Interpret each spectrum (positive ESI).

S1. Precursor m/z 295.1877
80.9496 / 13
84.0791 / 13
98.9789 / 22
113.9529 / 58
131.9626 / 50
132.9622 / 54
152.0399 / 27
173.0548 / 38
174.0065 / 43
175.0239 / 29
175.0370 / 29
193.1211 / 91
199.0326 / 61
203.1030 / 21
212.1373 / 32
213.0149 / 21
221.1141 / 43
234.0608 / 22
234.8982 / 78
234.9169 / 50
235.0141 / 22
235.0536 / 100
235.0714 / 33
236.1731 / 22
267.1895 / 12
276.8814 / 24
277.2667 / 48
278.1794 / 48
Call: Formula: undetermined. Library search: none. RT 17.3 min.

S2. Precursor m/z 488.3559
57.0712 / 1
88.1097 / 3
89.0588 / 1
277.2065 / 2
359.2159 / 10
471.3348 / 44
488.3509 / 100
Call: Ranked ion formulas (unconfirmed): C26H50NO7+ (score 0.21, explains 58%). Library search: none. RT 18.0 min.

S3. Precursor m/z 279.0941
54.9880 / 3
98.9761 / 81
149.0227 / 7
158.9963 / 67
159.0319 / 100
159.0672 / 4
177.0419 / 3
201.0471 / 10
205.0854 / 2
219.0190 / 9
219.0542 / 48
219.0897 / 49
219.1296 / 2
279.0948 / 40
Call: Likely metal adduct ion. RT 18.5 min.

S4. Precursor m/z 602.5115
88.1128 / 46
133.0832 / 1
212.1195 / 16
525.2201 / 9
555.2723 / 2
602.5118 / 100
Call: Small ions: 88.1128 C5H14N+. Ranked ion formulas (unconfirmed): C38H68NO4+ (score 0.40, explains 66%). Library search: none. RT 17.1 min.

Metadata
Sample: run type: standard; method: QTOF positive mode; material: lipid standards
Study: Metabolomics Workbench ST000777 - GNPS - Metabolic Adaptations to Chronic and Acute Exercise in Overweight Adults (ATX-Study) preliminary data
Tags: Metabolomics Workbench, ST000777, MS analysis
Repository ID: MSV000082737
